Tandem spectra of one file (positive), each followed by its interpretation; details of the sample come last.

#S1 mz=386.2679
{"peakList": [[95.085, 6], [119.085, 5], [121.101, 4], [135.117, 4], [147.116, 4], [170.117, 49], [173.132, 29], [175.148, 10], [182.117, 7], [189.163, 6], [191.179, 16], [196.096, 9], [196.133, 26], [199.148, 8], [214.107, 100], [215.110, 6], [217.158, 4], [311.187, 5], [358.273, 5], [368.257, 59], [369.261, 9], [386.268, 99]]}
Ion C24H36NO3+, likely [M+H]+ of C24H35NO3; structure open. tR 518 s.
Peak assignments: 386.268: precursor; 368.257: C24H34NO2+ (H2O lost); 358.273: C23H36NO2+ (CO lost); 217.158: C15H21O+; 199.148: C15H19+; 196.133: C11H18NO2+; 196.096: C10H14NO3+; 191.179: C14H23+; 189.163: C14H21+; 182.117: C10H16NO2+; 175.148: C13H19+; 173.132: C13H17+; 170.117: C9H16NO2+; 135.117: C10H15+; 119.085: C9H11+; 95.085: C7H11+

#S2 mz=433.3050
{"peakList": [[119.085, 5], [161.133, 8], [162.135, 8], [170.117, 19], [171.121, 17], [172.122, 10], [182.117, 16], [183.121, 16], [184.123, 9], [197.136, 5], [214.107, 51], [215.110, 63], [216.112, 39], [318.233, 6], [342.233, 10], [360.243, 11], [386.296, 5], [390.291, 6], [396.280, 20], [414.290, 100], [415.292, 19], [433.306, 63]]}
Ion formula C25H41N2O4+; adduct and structure open. Another ion of the same compound would help confirm this. tR 519 s.

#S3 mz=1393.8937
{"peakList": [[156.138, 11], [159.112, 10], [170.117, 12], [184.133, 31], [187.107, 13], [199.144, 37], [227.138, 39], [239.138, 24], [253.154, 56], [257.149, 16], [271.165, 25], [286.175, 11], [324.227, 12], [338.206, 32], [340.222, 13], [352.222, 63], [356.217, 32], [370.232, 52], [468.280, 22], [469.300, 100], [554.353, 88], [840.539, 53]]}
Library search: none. Formula: undetermined. Low-mass fragments fit 170.117 C9H16NO2+, 159.112 C7H15N2O2+, 156.138 C9H18NO+. tR 520 s.

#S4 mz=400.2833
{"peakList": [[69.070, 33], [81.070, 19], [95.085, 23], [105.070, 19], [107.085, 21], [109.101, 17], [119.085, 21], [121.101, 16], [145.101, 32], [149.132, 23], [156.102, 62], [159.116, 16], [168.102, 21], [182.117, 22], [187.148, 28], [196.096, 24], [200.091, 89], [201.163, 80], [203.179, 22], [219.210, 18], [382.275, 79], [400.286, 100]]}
Ion C25H38NO3+, likely [M+H]+ of C25H37NO3; structure open. tR 520 s.
Peak assignments: 400.286: precursor; 382.275: C25H36NO2+ (H2O lost); 219.210: C16H27+; 203.179: C15H23+; 201.163: C15H21+; 196.096: C10H14NO3+; 187.148: C14H19+; 182.117: C10H16NO2+; 168.102: C9H14NO2+; 159.116: C12H15+; 156.102: C8H14NO2+; 149.132: C11H17+; 145.101: C11H13+; 121.101: C9H13+; 119.085: C9H11+; 109.101: C8H13+; 107.085: C8H11+; 105.070: C8H9+; 95.085: C7H11+; 81.070: C6H9+; 69.070: C5H9+
Ranked candidates for C25H37NO3 [M+H]+: 0.30 CC=C(C)C1C(C)=CC2CCCC(C)C2C1C(=O)C1=C(O)C(C(C)C)N(C)C1=O; 0.04 CC=C(C)C1C(C)=CC2CCCC(C)C2C1C(O)=C1C(=O)NC(C(C)CC)C1=O (in silico); 0.66 none of these

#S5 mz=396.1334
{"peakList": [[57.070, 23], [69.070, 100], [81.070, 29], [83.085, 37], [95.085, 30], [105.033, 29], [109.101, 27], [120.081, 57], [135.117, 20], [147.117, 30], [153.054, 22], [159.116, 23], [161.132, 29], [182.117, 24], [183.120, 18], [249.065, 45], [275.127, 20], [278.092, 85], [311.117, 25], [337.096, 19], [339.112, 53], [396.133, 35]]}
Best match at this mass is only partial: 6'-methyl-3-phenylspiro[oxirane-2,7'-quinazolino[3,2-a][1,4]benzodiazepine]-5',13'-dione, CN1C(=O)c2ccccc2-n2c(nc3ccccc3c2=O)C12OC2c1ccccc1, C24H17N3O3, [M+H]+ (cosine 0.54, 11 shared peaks). Ranked ion formulas (unconfirmed): C24H18N3O3+ (96% of fragment height). The first would be C24H17N3O3 as [M+H]+. Under C24H18N3O3+: assigned ions: 339.112 C22H15N2O2+, 337.096 C22H13N2O2+, 311.117 C21H15N2O+, 278.092 C16H12N3O2+, 249.065 C15H9N2O2+, 153.054 C8H9O3+, 120.081 C8H10N+, 105.033 C7H5O+, 81.070 C6H9+. tR 521 s.

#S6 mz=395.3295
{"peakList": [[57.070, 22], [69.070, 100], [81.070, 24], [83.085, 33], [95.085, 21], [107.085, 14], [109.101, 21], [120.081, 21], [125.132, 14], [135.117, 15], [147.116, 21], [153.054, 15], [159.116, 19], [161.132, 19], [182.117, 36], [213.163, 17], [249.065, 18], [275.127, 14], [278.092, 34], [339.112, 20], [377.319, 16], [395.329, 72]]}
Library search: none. Formula: undetermined. Losses from the precursor: H2O to 377.319. Low-mass fragments fit 161.132 C12H17+, 159.116 C12H15+, 153.054 C8H9O3+, 147.116 C11H15+, 135.117 C10H15+, 125.132 C9H17+, 120.081 C8H10N+, 109.101 C8H13+, 107.085 C8H11+, 95.085 C7H11+, 83.085 C6H11+, 81.070 C6H9+, 69.070 C5H9+, 57.070 C4H9+. Commonly read as 120.081 (phenylalanine immonium), though other structures fit. tR 521 s.

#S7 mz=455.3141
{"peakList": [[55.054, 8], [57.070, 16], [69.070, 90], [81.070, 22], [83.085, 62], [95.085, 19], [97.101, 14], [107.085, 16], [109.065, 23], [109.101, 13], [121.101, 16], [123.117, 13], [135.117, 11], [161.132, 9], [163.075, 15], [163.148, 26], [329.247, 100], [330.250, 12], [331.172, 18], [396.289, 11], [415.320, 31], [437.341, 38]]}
Ion formula C29H43O4+; adduct and structure open. This scan alone may not settle the call. tR 522 s.
Peak assignments: 329.247: C22H33O2+; 163.148: C12H19+; 163.075: C10H11O2+; 161.132: C12H17+; 135.117: C10H15+; 123.117: C9H15+; 121.101: C9H13+; 109.101: C8H13+; 109.065: C7H9O+; 107.085: C8H11+; 97.101: C7H13+; 95.085: C7H11+; 83.085: C6H11+; 81.070: C6H9+; 69.070: C5H9+; 57.070: C4H9+; 55.054: C4H7+

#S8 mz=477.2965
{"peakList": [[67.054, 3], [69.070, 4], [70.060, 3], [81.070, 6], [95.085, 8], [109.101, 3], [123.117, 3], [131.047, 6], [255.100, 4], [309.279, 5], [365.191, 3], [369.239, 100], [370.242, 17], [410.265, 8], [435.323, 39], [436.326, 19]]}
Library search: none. Formula: undetermined. Low-mass fragments fit 95.085 C7H11+, 81.070 C6H9+. tR 522 s.

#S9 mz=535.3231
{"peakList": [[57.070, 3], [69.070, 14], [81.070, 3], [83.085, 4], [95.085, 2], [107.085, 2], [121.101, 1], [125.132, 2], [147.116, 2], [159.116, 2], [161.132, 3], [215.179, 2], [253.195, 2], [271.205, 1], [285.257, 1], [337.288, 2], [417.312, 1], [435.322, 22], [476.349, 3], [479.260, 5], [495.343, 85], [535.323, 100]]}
Tentative composition C28H48NaO8+. Another ion of the same compound would help confirm this. tR 522 s.

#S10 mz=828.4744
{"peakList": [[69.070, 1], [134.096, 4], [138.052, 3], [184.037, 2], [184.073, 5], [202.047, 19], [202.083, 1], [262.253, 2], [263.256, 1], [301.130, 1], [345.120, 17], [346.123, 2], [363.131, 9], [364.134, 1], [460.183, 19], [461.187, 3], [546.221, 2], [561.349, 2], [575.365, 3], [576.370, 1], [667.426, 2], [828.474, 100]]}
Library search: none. Formula: undetermined. Low-mass fragments fit 134.096 C9H12N+, 69.070 C5H9+. tR 523 s.

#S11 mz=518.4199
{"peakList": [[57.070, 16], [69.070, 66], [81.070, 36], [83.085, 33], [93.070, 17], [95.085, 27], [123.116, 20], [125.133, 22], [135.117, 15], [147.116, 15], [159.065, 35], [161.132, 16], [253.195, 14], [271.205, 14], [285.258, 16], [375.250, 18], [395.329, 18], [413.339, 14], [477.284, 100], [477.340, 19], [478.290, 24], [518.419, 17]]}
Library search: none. Formula: undetermined. Low-mass fragments fit 161.132 C12H17+, 159.065 C7H11O4+, 147.116 C11H15+, 135.117 C10H15+, 125.133 C9H17+, 123.116 C9H15+, 95.085 C7H11+, 93.070 C7H9+, 83.085 C6H11+, 81.070 C6H9+, 69.070 C5H9+, 57.070 C4H9+. tR 524 s.

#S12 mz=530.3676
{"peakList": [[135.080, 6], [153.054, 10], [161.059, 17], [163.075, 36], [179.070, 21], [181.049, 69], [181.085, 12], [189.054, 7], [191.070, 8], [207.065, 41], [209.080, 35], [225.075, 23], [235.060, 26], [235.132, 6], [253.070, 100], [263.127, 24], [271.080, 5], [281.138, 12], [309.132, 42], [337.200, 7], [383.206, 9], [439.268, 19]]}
Ion C28H52NO8+, likely [M+NH4]+ of C28H48O8; structure open. tR 524 s.
Peak assignments: 281.138: C15H21O5+; 271.080: C12H15O7+; 263.127: C15H19O4+; 253.070: C12H13O6+; 235.132: C14H19O3+; 235.060: C12H11O5+; 225.075: C11H13O5+; 209.080: C11H13O4+; 207.065: C11H11O4+; 191.070: C11H11O3+; 189.054: C11H9O3+; 181.085: C10H13O3+; 181.049: C9H9O4+; 179.070: C10H11O3+; 163.075: C10H11O2+; 161.059: C10H9O2+; 153.054: C8H9O3+; 135.080: C9H11O+

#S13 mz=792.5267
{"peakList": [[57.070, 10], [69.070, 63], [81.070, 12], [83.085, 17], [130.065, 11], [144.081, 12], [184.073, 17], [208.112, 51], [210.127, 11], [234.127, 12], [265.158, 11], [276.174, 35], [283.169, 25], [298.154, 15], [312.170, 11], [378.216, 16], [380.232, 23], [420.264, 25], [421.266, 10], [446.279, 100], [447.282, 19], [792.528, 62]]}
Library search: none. Formula: undetermined. Low-mass fragments fit 144.081 C10H10N+, 130.065 C9H8N+, 83.085 C6H11+, 81.070 C6H9+, 69.070 C5H9+, 57.070 C4H9+. tR 524 s.

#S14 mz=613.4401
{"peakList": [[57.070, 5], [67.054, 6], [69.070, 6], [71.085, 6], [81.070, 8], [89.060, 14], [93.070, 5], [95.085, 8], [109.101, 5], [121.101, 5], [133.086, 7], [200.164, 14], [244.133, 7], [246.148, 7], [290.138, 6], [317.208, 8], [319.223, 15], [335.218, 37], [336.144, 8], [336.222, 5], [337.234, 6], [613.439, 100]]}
Tentative composition C33H61N2O8+. This scan alone may not settle the call. tR 525 s.
Peak assignments: 613.439: precursor; 336.144: C17H22NO6+; 319.223: C15H31N2O5+; 290.138: C16H20NO4+; 246.148: C15H20NO2+; 244.133: C15H18NO2+; 200.164: C11H22NO2+; 121.101: C9H13+; 109.101: C8H13+; 95.085: C7H11+; 93.070: C7H9+; 81.070: C6H9+; 71.085: C5H11+; 69.070: C5H9+; 67.054: C5H7+; 57.070: C4H9+

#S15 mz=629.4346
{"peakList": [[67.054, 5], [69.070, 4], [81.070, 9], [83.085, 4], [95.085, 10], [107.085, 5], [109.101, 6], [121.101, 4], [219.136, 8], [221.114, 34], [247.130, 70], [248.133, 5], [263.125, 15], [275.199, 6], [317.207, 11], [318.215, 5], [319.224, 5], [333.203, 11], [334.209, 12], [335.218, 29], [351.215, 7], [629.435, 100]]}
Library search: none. Formula: undetermined. Low-mass fragments fit 121.101 C9H13+, 109.101 C8H13+, 107.085 C8H11+, 95.085 C7H11+, 83.085 C6H11+, 81.070 C6H9+, 69.070 C5H9+, 67.054 C5H7+. tR 526 s.

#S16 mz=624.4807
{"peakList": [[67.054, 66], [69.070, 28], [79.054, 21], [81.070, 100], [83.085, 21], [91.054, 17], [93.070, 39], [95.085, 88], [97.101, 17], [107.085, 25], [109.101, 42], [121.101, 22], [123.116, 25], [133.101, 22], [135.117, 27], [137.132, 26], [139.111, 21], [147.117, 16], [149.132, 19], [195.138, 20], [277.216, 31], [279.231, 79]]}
Tentative composition C36H66NO7+. tR 526 s.
Peak assignments: 279.231: C18H31O2+; 277.216: C18H29O2+; 195.138: C12H19O2+; 149.132: C11H17+; 147.117: C11H15+; 139.111: C9H15O+; 137.132: C10H17+; 135.117: C10H15+; 133.101: C10H13+; 123.116: C9H15+; 121.101: C9H13+; 109.101: C8H13+; 107.085: C8H11+; 97.101: C7H13+; 95.085: C7H11+; 93.070: C7H9+; 91.054: C7H7+; 83.085: C6H11+; 81.070: C6H9+; 79.054: C6H7+; 69.070: C5H9+; 67.054: C5H7+
Ranked candidates for C36H62O7 [M+NH4]+: 0.12 CCCCCC1OC1CC=CCCCCCCCC(=O)OOOC(=O)CCCCCCCC=CCC1OC1CCCCC (in silico); 0.88 none of these

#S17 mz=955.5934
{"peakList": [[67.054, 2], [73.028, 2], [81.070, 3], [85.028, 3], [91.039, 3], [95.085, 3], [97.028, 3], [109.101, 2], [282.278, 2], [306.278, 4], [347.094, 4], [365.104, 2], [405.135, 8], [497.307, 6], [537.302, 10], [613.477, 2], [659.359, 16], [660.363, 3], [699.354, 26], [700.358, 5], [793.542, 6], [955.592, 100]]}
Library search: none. Formula: undetermined. Losses from the precursor: C6H10O5 to 793.542. Low-mass fragments fit 109.101 C8H13+, 97.028 C5H5O2+, 95.085 C7H11+, 91.039 C3H7O3+, 85.028 C4H5O2+, 81.070 C6H9+, 73.028 C3H5O2+, 67.054 C5H7+. tR 527 s.

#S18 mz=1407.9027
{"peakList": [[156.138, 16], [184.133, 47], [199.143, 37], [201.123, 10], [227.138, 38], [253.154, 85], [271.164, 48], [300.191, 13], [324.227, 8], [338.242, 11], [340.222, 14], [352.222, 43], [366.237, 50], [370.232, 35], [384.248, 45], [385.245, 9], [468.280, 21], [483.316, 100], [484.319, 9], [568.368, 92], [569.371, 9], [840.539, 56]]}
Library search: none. Formula: undetermined. Low-mass fragments fit 156.138 C9H18NO+. tR 528 s.

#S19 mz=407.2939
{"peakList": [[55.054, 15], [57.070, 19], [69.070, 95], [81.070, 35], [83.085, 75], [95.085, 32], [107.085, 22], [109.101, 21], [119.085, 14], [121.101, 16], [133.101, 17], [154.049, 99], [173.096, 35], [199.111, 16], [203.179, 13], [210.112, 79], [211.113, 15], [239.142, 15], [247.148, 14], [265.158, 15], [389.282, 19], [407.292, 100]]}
Ion C28H39O2+, likely [M+H]+ of C28H38O2; structure open. This scan alone may not settle the call. tR 529 s.
Peak assignments: 407.292: precursor; 389.282: C28H37O+ (H2O lost); 265.158: C19H21O+; 247.148: C19H19+; 239.142: C17H19O+; 203.179: C15H23+; 199.111: C14H15O+; 173.096: C12H13O+; 133.101: C10H13+; 121.101: C9H13+; 119.085: C9H11+; 109.101: C8H13+; 107.085: C8H11+; 95.085: C7H11+; 83.085: C6H11+; 81.070: C6H9+; 69.070: C5H9+; 57.070: C4H9+; 55.054: C4H7+

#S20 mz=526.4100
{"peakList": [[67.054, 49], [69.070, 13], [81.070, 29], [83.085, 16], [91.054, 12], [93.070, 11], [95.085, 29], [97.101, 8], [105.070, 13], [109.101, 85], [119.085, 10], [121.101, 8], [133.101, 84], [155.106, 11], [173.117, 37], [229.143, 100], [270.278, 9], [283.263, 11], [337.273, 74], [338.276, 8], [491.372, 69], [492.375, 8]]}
Tentative composition C30H56NO6+. tR 530 s.
Peak assignments: 491.372: C30H51O5+ (H2O + NH3 lost); 337.273: C21H37O3+; 283.263: C18H35O2+; 270.278: C17H36NO+; 229.143: C12H21O4+; 173.117: C9H17O3+; 155.106: C9H15O2+; 133.101: C10H13+; 121.101: C9H13+; 119.085: C9H11+; 109.101: C8H13+; 105.070: C8H9+; 97.101: C7H13+; 95.085: C7H11+; 93.070: C7H9+; 91.054: C7H7+; 83.085: C6H11+; 81.070: C6H9+; 69.070: C5H9+; 67.054: C5H7+

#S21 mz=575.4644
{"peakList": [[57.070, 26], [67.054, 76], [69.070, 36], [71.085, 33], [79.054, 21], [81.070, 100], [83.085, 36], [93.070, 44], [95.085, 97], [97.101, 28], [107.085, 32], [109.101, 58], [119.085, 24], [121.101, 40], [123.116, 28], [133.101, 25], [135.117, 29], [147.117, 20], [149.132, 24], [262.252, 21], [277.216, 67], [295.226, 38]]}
Tentative composition C36H63O5+. tR 534 s.
Peak assignments: 295.226: C18H31O3+; 277.216: C18H29O2+; 149.132: C11H17+; 147.117: C11H15+; 135.117: C10H15+; 133.101: C10H13+; 123.116: C9H15+; 121.101: C9H13+; 119.085: C9H11+; 109.101: C8H13+; 107.085: C8H11+; 97.101: C7H13+; 95.085: C7H11+; 93.070: C7H9+; 83.085: C6H11+; 81.070: C6H9+; 79.054: C6H7+; 71.085: C5H11+; 69.070: C5H9+; 67.054: C5H7+; 57.070: C4H9+

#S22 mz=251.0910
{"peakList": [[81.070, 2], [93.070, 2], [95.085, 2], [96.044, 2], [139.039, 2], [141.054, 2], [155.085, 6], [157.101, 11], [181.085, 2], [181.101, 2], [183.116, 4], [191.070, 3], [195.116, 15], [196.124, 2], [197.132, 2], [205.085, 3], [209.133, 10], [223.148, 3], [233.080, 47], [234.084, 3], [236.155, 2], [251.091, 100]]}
Tentatively Citrinin, CC1=C2C(=COC(C)C2C)C(=O)C(C(=O)O)=C1O or a related isomer (C13H14O5, [M+H]+). Class: Benzopyrans. tR 534 s.
Peak assignments: 251.091: precursor; 233.080: C13H13O4+ (H2O lost); 205.085: C12H13O3+ (CH2O2 lost); 191.070: C11H11O3+ (C2H4O2 lost); 181.085: C10H13O3+ (C3H2O2 lost); 155.085: C12H11+ (CH4O5 lost); 139.039: C7H7O3+; 95.085: C7H11+; 81.070: C6H9+
Ranked candidates for C13H14O5 [M+H]+: 0.47 Citrinin, CC1=C2C(=COC(C)C2C)C(=O)C(C(=O)O)=C1O; 0.53 none of these

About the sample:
Source given for the study: Alternaria
Instrument: Q Exactive
Preparation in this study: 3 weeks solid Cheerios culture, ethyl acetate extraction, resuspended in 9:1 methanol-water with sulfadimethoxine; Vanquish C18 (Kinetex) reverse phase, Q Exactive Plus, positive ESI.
Material: fungal culture extract
Extract: ethyl acetate
Time: 3 weeks
Method: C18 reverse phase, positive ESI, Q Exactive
Title: Chemical and Genetic Fungal Diversity
Tags: LCMS, ALTERNARIA
